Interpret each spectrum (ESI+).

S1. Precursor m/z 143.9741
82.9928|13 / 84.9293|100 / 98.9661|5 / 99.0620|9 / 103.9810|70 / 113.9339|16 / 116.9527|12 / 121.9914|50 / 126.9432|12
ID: Likely inorganic or metal-containing ion. RT = 2.0 min

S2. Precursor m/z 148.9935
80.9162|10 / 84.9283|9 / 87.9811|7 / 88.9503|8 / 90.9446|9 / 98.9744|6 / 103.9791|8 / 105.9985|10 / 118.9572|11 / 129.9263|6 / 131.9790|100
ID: Likely inorganic or metal-containing ion. RT = 2.0 min

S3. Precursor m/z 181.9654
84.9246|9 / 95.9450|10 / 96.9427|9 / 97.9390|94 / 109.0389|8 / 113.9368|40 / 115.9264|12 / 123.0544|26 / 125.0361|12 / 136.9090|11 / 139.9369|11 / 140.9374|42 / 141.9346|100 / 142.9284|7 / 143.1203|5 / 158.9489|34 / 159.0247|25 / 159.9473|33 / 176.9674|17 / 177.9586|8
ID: Likely inorganic or metal-containing ion. RT = 2.5 min

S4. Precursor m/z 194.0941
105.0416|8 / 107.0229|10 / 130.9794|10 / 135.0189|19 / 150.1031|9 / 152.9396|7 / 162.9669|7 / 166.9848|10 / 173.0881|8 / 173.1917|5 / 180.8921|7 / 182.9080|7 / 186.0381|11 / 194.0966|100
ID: Losses from the precursor: CO2 to 150.1031, C3H9N to 135.0189. RT = 2.9 min

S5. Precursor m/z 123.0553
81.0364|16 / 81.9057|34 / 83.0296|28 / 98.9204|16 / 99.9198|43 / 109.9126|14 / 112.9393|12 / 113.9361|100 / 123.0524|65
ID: Tentative composition C6H7N2O+. RT = 4.5 min

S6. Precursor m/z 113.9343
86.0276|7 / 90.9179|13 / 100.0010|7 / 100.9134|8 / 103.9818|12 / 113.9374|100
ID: Likely inorganic or metal-containing ion. RT = 5.1 min

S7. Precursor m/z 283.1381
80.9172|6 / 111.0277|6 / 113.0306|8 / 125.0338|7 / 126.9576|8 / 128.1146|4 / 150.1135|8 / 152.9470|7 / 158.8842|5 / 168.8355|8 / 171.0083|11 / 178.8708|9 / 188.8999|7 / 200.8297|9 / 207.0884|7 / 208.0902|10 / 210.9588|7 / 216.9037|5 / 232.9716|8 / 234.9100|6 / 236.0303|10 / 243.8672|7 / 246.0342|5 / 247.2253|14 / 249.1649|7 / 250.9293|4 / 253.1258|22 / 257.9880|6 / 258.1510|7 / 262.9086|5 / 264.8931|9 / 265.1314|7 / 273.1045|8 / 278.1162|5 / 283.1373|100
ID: Losses from the precursor: CH2O to 253.1258. RT = 5.2 min

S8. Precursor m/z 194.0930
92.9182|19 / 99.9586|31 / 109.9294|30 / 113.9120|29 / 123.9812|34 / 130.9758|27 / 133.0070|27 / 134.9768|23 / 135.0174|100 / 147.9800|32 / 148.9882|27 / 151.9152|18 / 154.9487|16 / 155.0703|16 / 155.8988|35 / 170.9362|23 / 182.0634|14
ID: Losses from the precursor: C3H9N to 135.0174. RT = 5.3 min

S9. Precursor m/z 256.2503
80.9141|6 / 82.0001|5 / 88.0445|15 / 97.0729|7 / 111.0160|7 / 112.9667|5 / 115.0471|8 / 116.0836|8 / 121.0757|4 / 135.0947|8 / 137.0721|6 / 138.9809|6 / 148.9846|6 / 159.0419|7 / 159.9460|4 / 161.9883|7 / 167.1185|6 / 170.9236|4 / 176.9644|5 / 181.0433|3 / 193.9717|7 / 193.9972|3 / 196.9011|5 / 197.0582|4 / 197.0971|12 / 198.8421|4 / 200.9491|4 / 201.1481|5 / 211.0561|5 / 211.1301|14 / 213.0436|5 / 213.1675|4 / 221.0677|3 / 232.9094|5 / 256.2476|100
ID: Unassigned. RT = 6.9 min

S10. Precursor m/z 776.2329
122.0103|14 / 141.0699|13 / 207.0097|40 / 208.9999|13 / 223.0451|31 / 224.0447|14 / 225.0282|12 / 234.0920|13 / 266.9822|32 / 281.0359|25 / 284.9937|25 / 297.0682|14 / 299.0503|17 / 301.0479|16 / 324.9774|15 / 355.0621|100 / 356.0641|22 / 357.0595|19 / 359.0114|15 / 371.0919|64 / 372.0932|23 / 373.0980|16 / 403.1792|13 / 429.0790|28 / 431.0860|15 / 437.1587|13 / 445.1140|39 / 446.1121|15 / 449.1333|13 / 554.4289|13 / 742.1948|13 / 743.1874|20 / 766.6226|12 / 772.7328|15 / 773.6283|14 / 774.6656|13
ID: No confident match or formula. RT = 8.9 min

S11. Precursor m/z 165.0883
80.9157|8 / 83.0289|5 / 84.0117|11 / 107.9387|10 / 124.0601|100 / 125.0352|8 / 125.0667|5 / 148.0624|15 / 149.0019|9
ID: Ranked ion formulas (unconfirmed): C5H13N2O4+ (30% of fragment height). RT = 9.1 min

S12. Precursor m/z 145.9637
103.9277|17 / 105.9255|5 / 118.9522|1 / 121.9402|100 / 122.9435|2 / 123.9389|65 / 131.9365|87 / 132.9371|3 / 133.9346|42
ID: Likely inorganic or metal-containing ion. RT = 9.4 min

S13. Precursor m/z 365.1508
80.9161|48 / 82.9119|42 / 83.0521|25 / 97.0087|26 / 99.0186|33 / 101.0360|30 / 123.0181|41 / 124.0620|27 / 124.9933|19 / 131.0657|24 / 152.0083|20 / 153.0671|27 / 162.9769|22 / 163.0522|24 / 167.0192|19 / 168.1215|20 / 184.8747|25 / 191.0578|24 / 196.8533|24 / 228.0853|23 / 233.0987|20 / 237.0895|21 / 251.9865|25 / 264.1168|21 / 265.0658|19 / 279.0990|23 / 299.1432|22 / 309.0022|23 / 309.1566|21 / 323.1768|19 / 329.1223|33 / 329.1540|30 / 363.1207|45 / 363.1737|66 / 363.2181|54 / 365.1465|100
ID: Unknown. RT = 9.4 min

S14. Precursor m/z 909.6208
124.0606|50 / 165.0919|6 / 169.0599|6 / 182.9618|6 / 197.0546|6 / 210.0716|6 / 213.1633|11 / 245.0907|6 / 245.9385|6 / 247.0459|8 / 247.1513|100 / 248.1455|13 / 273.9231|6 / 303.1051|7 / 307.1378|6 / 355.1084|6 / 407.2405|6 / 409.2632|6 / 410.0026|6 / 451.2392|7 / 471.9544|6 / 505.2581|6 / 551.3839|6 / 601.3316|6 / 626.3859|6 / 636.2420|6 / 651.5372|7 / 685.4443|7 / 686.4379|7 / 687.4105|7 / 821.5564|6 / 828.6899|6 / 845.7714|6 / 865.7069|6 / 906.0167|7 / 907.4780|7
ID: No confident match or formula. RT = 10.0 min

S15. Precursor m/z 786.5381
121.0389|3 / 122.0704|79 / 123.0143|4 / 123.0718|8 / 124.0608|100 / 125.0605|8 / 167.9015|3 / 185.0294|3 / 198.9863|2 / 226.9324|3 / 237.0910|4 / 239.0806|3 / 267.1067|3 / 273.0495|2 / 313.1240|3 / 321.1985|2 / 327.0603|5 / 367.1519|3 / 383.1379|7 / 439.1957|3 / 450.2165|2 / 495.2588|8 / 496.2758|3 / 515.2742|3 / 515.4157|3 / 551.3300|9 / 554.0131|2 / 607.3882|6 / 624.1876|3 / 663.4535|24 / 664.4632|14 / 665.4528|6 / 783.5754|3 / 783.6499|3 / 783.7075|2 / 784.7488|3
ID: No confident match or formula. RT = 10.0 min

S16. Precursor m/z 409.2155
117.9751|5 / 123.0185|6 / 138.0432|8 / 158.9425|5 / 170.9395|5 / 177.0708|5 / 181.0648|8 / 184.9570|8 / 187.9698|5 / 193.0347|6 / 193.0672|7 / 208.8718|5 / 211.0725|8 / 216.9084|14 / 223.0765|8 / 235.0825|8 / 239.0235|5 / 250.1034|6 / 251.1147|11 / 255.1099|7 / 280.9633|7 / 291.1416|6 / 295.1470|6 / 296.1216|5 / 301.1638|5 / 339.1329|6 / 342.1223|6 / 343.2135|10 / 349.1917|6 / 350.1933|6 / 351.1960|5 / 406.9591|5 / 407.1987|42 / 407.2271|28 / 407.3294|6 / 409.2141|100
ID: Losses from the precursor: C2H4O2 to 349.1917. RT = 10.2 min

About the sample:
Instrument: maXis
Study design: Evaluation of a fecal sampling kit by LC-MS, comparing swab storage solutions of 95% versus 100% ethanol. Kit components (swabs, solutions) and solvents were run as blanks alongside human fecal swab samples.
Run details: run type: blank
Study: 20200205 FecalKit LCMS Evaluation
MassIVE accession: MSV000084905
